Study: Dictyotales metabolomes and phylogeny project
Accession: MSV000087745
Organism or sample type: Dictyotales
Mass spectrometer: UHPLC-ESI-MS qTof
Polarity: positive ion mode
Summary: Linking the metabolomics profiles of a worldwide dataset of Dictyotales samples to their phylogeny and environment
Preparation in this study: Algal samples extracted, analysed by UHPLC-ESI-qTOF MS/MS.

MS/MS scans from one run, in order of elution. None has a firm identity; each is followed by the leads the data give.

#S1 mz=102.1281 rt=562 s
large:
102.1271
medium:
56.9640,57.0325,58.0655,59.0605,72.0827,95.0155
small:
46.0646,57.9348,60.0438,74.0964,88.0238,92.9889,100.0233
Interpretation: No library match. No confident formula. Precursor loses C2H4 to 74.0964, C4H8 to 46.0646. By mass alone: 74.0964 C4H12N+, 58.0655 C3H8N+, 46.0646 C2H8N+.

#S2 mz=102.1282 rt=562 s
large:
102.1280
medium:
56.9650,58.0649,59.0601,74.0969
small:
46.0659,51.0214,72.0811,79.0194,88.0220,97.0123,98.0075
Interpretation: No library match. No confident formula. Precursor loses C2H4 to 74.0969, C4H8 to 46.0659. By mass alone: 74.0969 C4H12N+, 72.0811 C4H10N+, 58.0649 C3H8N+.

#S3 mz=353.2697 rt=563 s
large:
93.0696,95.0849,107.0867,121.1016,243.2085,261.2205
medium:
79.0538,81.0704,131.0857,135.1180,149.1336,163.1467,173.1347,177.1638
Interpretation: Ion formula C21H37O4+; adduct and structure open.

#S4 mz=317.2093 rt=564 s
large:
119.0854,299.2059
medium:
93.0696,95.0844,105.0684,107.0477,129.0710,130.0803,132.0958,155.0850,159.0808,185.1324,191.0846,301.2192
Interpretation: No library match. No confident formula. By mass alone: 119.0854 C9H11+, 93.0696 C7H9+.

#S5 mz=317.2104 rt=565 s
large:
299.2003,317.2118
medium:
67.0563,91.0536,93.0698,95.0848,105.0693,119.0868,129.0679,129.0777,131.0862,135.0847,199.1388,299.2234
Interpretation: Ion formula C20H29O3+; adduct and structure open.

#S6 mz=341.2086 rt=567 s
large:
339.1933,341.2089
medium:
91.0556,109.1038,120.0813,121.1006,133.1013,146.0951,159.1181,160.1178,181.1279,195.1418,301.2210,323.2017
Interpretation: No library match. No confident formula. By mass alone: 133.1013 C10H13+, 120.0813 C8H10N+.

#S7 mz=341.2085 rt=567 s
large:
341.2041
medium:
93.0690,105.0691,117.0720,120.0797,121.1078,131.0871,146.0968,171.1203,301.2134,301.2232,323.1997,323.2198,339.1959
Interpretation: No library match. No confident formula. Precursor loses H2O to 323.1997. By mass alone: 146.0968 C10H12N+.

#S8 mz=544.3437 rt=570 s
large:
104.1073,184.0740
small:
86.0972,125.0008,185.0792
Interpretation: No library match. No confident formula. By mass alone: 104.1073 C5H14NO+, 86.0972 C5H12N+.

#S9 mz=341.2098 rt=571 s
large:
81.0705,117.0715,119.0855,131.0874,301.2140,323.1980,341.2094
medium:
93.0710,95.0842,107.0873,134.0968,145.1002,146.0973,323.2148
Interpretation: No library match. No confident formula. By mass alone: 134.0968 C9H12N+, 119.0855 C9H11+, 81.0705 C6H9+.

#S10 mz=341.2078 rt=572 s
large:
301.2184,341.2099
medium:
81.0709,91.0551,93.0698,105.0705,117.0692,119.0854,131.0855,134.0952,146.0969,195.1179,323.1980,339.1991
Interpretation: Ion formula probably C20H30NaO3+. This scan alone may not settle the call.

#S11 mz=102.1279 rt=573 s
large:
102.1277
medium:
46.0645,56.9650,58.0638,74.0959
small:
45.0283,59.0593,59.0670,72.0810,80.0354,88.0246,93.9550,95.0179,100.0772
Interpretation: Ion formula C6H16N+; adduct and structure open.

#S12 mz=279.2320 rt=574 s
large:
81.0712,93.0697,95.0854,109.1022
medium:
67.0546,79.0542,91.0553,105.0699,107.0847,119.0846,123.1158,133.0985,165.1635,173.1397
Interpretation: Ion formula C18H31O2+; adduct and structure open.

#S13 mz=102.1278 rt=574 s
large:
58.0649 [C3H8N+],102.1273 [precursor]
medium:
46.0659 [C2H8N+],56.9641,59.0603,74.0968 [C4H12N+]
small:
56.0105,57.9358,59.0716,60.0436,92.9844,97.0292,97.9899,98.0066
Interpretation: Tentatively Triethylamine, CCN(CC)CC (C6H15N, [M+H]+).
Possible structures for C6H15N [M+H]+ (probability): Triethylamine, CCN(CC)CC: 0.63; something else: 0.37

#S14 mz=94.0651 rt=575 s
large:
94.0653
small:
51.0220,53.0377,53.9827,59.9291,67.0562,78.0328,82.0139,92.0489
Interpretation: Ion formula C6H8N+; adduct and structure open. This scan alone may not settle the call.

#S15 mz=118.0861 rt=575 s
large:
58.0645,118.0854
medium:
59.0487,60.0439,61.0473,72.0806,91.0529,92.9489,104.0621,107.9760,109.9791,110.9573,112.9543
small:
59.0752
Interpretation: Ion formula C5H12NO2+; adduct and structure open.

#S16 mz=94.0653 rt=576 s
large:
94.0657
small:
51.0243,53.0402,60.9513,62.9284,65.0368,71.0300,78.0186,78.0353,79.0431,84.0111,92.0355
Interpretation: Ion formula probably C6H8N+.

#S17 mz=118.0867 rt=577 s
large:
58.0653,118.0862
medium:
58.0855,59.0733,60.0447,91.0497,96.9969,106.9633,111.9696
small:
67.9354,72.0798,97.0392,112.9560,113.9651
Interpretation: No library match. No confident formula. Precursor loses C2H4O2 to 58.0653. By mass alone: 60.0447 C2H6NO+, 58.0653 C3H8N+.

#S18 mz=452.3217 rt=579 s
large:
145.1225 [C8H17O2+],155.0702 [C8H11O3+],163.1339 [C8H19O3+]
medium:
89.0597 [C4H9O2+],101.0959 [C6H13O+],107.0708 [C4H11O3+],111.0435 [C6H7O2+],156.0735,157.0855 [C8H13O3+],173.0818 [C8H13O4+],217.1059,255.1597,273.1680,317.1958
Interpretation: Tentatively Bis[2-(2-butoxyethoxy)ethyl] hexandioate, CCCCOCCOCCOC(=O)CCCCC(=O)OCCOCCOCCCC (C22H42O8, [M+NH4]+).
Possible structures for C22H42O8 [M+NH4]+ (probability): Bis[2-(2-butoxyethoxy)ethyl] hexandioate, CCCCOCCOCCOC(=O)CCCCC(=O)OCCOCCOCCCC: 0.55; bis[2-(2-butoxyethoxy)ethyl] 2-propylpropanedioate, CCCCOCCOCCOC(=O)C(CCC)C(=O)OCCOCCOCCCC: 0.03; something else: 0.42

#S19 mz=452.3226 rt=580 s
large:
89.0594 [C4H9O2+],145.1228 [C8H17O2+],155.0705 [C8H11O3+],163.1333 [C8H19O3+]
medium:
101.0961 [C6H13O+],107.0694,111.0446 [C6H7O2+],157.0876,173.0823,217.1059,255.1607,273.1686,273.1805,317.1960
Interpretation: [M+NH4]+ of C22H42O8; probably Bis[2-(2-butoxyethoxy)ethyl] hexandioate, CCCCOCCOCCOC(=O)CCCCC(=O)OCCOCCOCCCC or a near isomer.
Possible structures for C22H42O8 [M+NH4]+ (probability): Bis[2-(2-butoxyethoxy)ethyl] hexandioate, CCCCOCCOCCOC(=O)CCCCC(=O)OCCOCCOCCCC: 0.23; bis[2-(2-butoxyethoxy)ethyl] 2-propylpropanedioate, CCCCOCCOCCOC(=O)C(CCC)C(=O)OCCOCCOCCCC: 0.04; bis[2-(2-butoxyethoxy)ethyl] 3-methylpentanedioate, CCCCOCCOCCOC(=O)CC(C)CC(=O)OCCOCCOCCCC: 0.04; something else: 0.69

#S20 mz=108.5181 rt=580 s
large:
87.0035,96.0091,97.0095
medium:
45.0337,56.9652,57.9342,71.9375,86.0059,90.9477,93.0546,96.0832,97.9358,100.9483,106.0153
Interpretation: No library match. No confident formula.

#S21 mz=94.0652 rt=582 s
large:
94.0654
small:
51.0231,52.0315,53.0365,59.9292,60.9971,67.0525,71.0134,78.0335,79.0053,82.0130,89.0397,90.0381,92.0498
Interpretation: Ion formula probably C6H8N+.

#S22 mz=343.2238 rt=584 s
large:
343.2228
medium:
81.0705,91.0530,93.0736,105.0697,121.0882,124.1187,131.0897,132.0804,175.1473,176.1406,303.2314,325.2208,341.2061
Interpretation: Ion formula probably C20H32NaO3+.

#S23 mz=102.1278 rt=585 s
large:
102.1282 [precursor]
medium:
46.0650 [C2H8N+],58.0645 [C3H8N+],74.0963 [C4H12N+]
small:
59.0603,61.0468,72.0809 [C4H10N+],73.0816,80.0338,85.0297,88.0228,92.9872,95.0066,100.0749
Interpretation: Likely formula C6H15N ([M+H]+, ion C6H16N+). Class: Organonitrogen compounds. This scan alone may not settle the call.
Possible structures for C6H15N [M+H]+ (probability): Triethylamine, CCN(CC)CC: 0.46; something else: 0.54

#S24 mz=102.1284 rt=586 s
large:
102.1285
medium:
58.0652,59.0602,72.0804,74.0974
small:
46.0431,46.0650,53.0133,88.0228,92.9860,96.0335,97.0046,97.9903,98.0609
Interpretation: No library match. No confident formula. Precursor loses C2H4 to 74.0974, C4H8 to 46.0650. By mass alone: 72.0804 C4H10N+, 58.0652 C3H8N+, 46.0650 C2H8N+.

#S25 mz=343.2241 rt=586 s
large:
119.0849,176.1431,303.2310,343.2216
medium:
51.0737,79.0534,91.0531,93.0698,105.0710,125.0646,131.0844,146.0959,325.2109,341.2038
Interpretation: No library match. No confident formula. By mass alone: 93.0698 C7H9+.

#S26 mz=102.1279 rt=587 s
large:
102.1286 [precursor]
medium:
58.0646 [C3H8N+],59.0599,74.0963 [C4H12N+],100.0277
small:
59.0677,59.9293,72.0801 [C4H10N+],72.0847,82.0126,82.0309,85.0286,88.0242,99.0063
Interpretation: Likely formula C6H15N ([M+H]+, ion C6H16N+).
Possible structures for C6H15N [M+H]+ (probability): Triethylamine, CCN(CC)CC: 0.32; hexylamine, CCCCCCN: 0.25; something else: 0.43

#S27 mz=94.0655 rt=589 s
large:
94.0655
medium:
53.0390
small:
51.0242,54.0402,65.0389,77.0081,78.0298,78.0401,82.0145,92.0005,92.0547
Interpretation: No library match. No confident formula. By mass alone: 65.0389 C5H5+, 53.0390 C4H5+.

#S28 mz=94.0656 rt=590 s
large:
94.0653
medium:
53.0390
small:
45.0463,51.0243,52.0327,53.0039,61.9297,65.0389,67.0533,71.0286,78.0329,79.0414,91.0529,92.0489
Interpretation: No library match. No confident formula. By mass alone: 92.0489 C6H6N+, 65.0389 C5H5+, 53.0390 C4H5+.

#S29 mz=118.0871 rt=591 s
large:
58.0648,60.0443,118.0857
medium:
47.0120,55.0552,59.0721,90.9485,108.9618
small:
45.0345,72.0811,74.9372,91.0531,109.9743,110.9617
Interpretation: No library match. No confident formula. Precursor loses CH2O2 to 72.0811. By mass alone: 72.0811 C4H10N+, 60.0443 C2H6NO+, 58.0648 C3H8N+.
